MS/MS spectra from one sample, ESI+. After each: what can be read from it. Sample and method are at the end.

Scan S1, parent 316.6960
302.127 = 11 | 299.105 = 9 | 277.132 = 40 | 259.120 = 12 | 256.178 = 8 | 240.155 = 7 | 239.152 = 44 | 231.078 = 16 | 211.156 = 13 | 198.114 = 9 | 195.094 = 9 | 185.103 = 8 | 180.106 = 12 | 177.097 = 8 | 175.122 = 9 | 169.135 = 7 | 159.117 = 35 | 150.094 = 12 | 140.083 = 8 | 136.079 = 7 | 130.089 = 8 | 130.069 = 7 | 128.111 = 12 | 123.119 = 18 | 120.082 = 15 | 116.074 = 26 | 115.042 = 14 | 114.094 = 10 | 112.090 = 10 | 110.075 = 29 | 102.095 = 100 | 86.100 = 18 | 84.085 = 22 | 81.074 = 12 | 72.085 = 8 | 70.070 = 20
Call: Small ions: 114.094 C6H12NO+. No confident formula. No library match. Retention 176 s.

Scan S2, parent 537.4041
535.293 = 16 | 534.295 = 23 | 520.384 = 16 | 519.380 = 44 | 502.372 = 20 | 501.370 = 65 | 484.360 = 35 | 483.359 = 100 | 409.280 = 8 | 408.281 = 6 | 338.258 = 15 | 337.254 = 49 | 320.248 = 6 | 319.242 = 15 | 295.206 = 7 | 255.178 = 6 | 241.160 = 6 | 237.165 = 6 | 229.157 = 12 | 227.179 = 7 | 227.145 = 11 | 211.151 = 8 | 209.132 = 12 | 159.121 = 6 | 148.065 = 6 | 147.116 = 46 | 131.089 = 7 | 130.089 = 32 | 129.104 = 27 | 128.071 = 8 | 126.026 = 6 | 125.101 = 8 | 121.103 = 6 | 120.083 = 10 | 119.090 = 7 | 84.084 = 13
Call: Small ions: 129.104 C6H13N2O+, 121.103 C9H13+. No confident formula. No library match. Retention 272 s.

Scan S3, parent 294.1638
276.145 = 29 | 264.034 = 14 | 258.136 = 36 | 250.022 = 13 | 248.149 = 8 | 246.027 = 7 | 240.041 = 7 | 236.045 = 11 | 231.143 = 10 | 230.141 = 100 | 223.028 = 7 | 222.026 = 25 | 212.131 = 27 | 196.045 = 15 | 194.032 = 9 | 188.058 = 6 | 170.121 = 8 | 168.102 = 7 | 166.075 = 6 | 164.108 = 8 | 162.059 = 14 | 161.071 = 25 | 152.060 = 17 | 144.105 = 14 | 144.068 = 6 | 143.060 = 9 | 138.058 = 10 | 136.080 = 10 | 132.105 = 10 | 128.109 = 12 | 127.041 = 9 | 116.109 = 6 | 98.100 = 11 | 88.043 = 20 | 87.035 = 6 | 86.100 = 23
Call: Small ions: 116.109 C6H14NO+. No confident formula. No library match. Retention 32 s.

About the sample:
Organism: Mus musculus
Acquired on: impact
This injection: treatment: Trypanosoma cruzi infection (CL+Luc); extract: 50% methanol; health: Chagas disease (infected); time: day 10 post-infection; material: feces; latitude and longitude as deposited: 32.84 N, 117.26 W; infection phase: post; method: LC-MS C18 positive ESI, maXis Impact
